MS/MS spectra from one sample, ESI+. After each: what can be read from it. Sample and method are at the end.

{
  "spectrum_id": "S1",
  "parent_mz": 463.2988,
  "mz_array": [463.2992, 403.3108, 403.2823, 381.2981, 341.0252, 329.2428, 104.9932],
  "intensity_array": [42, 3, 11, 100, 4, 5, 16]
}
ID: Losses from the precursor: C2H4O2 to 403.2823. Tentative formulas, best first: C22H43N2O8+ (score 0.13, explains 74%). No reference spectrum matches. tR 220 s.

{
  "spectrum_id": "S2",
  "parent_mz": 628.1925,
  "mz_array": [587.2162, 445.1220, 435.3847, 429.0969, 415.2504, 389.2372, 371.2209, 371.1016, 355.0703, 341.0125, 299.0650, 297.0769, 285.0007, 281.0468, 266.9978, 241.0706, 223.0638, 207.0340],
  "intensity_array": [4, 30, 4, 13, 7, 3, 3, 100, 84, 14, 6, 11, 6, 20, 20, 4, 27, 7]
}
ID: Reads as siloxane background ion. Confidence 0.95. tR 218 s.

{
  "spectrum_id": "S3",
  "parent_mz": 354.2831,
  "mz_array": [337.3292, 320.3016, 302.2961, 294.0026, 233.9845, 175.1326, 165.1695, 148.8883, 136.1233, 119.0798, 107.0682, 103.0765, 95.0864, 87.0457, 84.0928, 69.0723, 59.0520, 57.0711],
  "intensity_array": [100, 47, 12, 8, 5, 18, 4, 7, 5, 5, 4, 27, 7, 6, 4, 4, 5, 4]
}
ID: Low-mass fragments fit 103.0765 C5H11O2+, 95.0864 C7H11+. Formula: undetermined. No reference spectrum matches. tR 240 s.

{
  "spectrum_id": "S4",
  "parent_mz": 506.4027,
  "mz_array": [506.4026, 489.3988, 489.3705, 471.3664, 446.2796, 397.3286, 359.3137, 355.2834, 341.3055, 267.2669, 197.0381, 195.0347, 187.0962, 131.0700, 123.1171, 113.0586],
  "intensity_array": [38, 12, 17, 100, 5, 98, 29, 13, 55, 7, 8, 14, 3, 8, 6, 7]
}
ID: Losses from the precursor: H2O + NH3 to 471.3664. Low-mass fragments fit 123.1171 C9H15+. Formula: undetermined. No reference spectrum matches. tR 220 s.

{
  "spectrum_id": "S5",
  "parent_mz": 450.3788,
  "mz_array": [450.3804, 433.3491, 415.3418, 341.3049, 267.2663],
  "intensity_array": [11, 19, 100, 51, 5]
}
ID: [M+NH4]+ of C24H48O6; a weak lead is 3-(2,3-Dihydroxypropoxy)-2-hydroxypropyl stearate, CCCCCCCCCCCCCCCCCC(=O)OCC(O)COCC(O)CO or something close to it. Likely class: Glycerolipids. Confidence 0.65. tR 205 s.
Fragment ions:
  450.3804: C24H52NO6+ (precursor)
  415.3418: C24H47O5+
  341.3049: C21H41O3+
Candidates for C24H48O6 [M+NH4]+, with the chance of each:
  3-(2,3-Dihydroxypropoxy)-2-hydroxypropyl stearate, CCCCCCCCCCCCCCCCCC(=O)OCC(O)COCC(O)CO (0.65)
  CC(C)CCCCCCCCCCCCCCC(=O)OCC(O)COCC(O)CO (0.09)
  CCCCCCCCCCCCCCCCCC(=O)OC(CO)COCC(O)CO (0.04)
  [2-(2,3-dihydroxypropoxy)-3-hydroxypropyl] octadecanoate, CCCCCCCCCCCCCCCCCC(=O)OCC(CO)OCC(O)CO (0.04)
  none of these (0.18)

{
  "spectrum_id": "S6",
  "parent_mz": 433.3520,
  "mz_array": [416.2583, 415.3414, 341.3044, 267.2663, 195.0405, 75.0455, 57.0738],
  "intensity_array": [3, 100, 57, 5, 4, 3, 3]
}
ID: [M+H]+ of C24H48O6; a weak lead is 3-(2,3-Dihydroxypropoxy)-2-hydroxypropyl stearate, CCCCCCCCCCCCCCCCCC(=O)OCC(O)COCC(O)CO or something close to it. Confidence 0.64. tR 207 s.
Fragment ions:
  415.3414: C24H47O5+
  341.3044: C21H41O3+
Candidates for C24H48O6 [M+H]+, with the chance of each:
  3-(2,3-Dihydroxypropoxy)-2-hydroxypropyl stearate, CCCCCCCCCCCCCCCCCC(=O)OCC(O)COCC(O)CO (0.64)
  CCCCCCCCCCCCCCCCCC(=O)OC(CO)COCC(O)CO (0.09)
  [2-(2,3-dihydroxypropoxy)-3-hydroxypropyl] octadecanoate, CCCCCCCCCCCCCCCCCC(=O)OCC(CO)OCC(O)CO (0.04)
  CC(C)CCCCCCCCCCCCCCC(=O)OCC(O)COCC(O)CO (0.03)
  none of these (0.20)

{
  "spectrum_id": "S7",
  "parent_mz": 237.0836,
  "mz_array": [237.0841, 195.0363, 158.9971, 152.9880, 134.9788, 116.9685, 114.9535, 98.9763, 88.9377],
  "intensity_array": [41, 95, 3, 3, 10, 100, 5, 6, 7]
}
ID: Probably not a sample metabolite as such: calcium adduct ion, CaC8H21O3S+. Confidence 0.93. tR 206 s.

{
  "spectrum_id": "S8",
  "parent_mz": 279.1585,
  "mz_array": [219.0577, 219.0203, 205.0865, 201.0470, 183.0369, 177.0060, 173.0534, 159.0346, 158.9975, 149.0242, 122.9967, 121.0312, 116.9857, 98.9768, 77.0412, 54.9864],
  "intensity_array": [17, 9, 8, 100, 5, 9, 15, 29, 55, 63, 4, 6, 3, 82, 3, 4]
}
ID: Probably not a sample metabolite as such: calcium adduct ion, CaC10H27N2O4+. Confidence 0.73. tR 240 s.

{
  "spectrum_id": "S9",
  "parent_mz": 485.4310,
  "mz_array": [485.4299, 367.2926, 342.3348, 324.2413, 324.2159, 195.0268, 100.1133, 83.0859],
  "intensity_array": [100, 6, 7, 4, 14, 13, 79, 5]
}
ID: Low-mass fragments fit 100.1133 C6H14N+, 83.0859 C6H11+. Tentative formulas, best first: C28H57N2O4+ (score 0.21, explains 44%). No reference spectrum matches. tR 205 s.

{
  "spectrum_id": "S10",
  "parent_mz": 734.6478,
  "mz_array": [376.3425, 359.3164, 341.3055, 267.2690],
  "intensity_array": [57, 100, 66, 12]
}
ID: Tentatively the lipid MG 18:0 (C21H42O4, [2M+NH4]+). Another ion of the same compound would help confirm this. Confidence 0.70. tR 234 s.
Fragment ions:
  376.3425: C21H46NO4+
  359.3164: C21H43O4+
  341.3055: C21H41O3+
  267.2690: C18H35O+

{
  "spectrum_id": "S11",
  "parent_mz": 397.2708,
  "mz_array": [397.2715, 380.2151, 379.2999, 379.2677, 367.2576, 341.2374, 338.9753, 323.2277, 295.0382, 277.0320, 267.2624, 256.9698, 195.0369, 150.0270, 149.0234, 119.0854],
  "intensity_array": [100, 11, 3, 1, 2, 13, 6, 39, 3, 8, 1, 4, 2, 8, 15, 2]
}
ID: Composition C21H42KO4+; not identified further. Another ion of the same compound would help confirm this. tR 234 s.

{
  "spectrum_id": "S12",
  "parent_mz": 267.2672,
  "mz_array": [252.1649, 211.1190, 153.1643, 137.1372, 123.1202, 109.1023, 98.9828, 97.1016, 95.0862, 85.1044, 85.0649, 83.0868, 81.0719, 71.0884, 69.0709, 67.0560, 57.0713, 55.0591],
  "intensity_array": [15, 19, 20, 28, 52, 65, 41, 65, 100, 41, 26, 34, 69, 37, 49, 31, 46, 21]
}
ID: Low-mass fragments fit 153.1643 C11H21+, 97.1016 C7H13+, 95.0862 C7H11+. Formula: undetermined. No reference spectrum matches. tR 224 s.

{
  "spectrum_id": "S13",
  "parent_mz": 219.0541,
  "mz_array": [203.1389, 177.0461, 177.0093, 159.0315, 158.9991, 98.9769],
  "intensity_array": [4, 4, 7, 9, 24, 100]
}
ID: Reads as metal adduct ion. Confidence 0.60. tR 219 s.

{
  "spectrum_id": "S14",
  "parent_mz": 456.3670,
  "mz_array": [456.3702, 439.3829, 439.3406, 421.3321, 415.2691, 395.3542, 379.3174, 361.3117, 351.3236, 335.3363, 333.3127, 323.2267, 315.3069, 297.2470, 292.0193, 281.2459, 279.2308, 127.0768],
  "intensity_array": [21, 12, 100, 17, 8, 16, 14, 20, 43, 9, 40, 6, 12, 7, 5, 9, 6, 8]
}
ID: C26H50NO5+; most likely C26H46O5 as [M+NH4]+. No structure assigned. A better scan would help confirm this. Confidence 0.83. tR 248 s.
Fragment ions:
  456.3702: C26H50NO5+ (precursor)
  439.3406: C26H47O5+
  421.3321: C26H45O4+
  395.3542: C25H47O3+
  361.3117: C24H41O2+
  315.3069: C23H39+
  279.2308: C18H31O2+
  127.0768: C7H11O2+
Candidates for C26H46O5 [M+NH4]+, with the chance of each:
  CCCCCCCCCCCCCCCCCC=C1CC(CO)(COC(C)=O)OC1=O (0.19)
  none of these (0.81)

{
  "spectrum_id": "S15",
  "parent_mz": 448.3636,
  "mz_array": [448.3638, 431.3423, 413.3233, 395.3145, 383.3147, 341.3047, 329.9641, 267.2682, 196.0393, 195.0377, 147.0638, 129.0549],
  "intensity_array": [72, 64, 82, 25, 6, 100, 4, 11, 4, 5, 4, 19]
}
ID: Best ion formula, uncertain: C24H50NO6+. tR 222 s.
Fragment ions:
  448.3638: C24H50NO6+ (precursor)
  395.3145: C24H43O4+
  383.3147: C23H43O4+
  341.3047: C21H41O3+
  267.2682: C18H35O+
  129.0549: C6H9O3+

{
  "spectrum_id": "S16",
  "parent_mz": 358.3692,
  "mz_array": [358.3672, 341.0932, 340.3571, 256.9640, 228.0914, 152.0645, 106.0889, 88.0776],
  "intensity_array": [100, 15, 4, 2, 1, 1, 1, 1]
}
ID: Best ion formula, uncertain: C22H48NO2+. A better scan would help confirm this. tR 235 s.

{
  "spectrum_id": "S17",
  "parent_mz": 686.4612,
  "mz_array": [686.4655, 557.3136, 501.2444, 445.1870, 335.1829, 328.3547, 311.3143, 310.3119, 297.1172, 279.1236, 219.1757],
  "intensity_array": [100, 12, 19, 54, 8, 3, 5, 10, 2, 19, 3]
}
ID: C40H64NO8+; most likely C40H60O8 as [M+NH4]+. No structure assigned. Confidence 0.76. tR 223 s.
Fragment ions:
  686.4655: C40H64NO8+ (precursor)
  557.3136: C32H45O8+
  445.1870: C24H29O8+
  310.3119: C20H40NO+
  279.1236: C15H19O5+
  219.1757: C15H23O+
Candidates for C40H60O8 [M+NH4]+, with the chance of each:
  CC(C)(C)c1cc(CCC(=O)OCC2(COC(=O)CCc3cc(C(C)(C)C)c(O)c(C(C)(C)C)c3)COCOC2)cc(C(C)(C)C)c1O (in silico) (0.17)
  none of these (0.83)

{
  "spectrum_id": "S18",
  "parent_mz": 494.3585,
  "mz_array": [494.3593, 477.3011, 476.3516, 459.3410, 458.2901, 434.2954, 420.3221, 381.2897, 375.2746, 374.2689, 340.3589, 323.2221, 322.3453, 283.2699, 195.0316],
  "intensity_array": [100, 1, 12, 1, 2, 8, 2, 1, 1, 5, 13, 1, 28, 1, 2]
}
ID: Composition C25H53NO6P+; not identified further. A better scan would help confirm this. tR 236 s.

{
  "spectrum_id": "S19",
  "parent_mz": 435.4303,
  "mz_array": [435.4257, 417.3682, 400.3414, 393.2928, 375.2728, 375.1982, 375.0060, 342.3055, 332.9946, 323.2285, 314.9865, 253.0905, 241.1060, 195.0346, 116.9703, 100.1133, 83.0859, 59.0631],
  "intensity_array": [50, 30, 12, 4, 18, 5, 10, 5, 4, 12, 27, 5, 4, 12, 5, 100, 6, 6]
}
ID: Low-mass fragments fit 100.1133 C6H14N+, 83.0859 C6H11+. Formula: undetermined. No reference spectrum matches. tR 239 s.

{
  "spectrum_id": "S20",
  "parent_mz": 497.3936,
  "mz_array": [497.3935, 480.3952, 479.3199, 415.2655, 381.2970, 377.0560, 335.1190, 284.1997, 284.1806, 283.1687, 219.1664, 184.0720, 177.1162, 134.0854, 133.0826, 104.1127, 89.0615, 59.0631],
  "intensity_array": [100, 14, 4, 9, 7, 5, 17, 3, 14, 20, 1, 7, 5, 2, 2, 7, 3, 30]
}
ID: Best ion formula, uncertain: C28H53N2O5+. Another ion of the same compound would help confirm this. tR 249 s.

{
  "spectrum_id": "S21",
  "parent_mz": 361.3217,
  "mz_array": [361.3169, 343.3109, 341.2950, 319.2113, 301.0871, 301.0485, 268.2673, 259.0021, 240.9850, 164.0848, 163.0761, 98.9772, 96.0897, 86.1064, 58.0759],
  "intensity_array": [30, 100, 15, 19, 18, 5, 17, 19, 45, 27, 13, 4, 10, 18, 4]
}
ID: Best ion formula, uncertain: C21H43O4+. What was isolated is the M+2 isotope of that ion. tR 219 s.

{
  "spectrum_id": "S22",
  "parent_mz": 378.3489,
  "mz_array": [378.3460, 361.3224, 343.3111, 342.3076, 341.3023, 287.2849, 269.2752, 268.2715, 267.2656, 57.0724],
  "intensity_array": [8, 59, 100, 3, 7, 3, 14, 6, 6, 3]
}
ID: Tentative formulas, best first: C23H44N3O+ (score 0.67, explains 52%). The first would be C23H43N3O as [M+H]+. Assuming C23H44N3O+: fragments: 361.3224 C23H41N2O+, 343.3111 C23H39N2+. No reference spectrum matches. tR 224 s.

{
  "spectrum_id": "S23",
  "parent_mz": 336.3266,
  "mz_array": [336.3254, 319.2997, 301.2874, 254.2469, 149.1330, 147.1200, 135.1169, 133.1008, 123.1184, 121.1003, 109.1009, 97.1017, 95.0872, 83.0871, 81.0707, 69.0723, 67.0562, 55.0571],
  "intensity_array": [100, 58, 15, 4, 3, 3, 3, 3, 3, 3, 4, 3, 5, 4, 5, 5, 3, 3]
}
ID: Composition C22H42NO+; not identified further. A better scan would help confirm this. Confidence 0.95. tR 240 s.
Fragment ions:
  336.3254: C22H42NO+ (precursor)
  319.2997: C22H39O+
  254.2469: C16H32NO+
  149.1330: C11H17+
  135.1169: C10H15+
  133.1008: C10H13+
  109.1009: C8H13+
  97.1017: C7H13+
  81.0707: C6H9+

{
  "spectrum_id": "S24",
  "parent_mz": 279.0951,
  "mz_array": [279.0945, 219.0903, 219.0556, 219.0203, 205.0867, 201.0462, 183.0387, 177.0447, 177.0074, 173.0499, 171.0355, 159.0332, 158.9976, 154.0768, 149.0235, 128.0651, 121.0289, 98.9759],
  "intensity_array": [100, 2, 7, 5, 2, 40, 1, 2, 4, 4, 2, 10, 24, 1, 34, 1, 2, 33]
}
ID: Triphenylphosphine oxide, O=P(c1ccccc1)(c1ccccc1)c1ccccc1 or a close isomer (C18H15OP, [M+H]+). tR 211 s.

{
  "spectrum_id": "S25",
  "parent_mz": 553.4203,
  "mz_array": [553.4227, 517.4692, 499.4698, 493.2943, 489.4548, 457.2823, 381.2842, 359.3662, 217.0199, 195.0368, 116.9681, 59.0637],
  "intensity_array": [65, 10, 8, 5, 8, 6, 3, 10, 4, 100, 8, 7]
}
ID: Tentative formulas, best first: C29H62O7P+ (score 0.38, explains 51%). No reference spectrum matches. tR 241 s.

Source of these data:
Source: Homo sapiens
Clinical group: healthy control
Material: fasted plasma
Method: positive mode QTOF
Title: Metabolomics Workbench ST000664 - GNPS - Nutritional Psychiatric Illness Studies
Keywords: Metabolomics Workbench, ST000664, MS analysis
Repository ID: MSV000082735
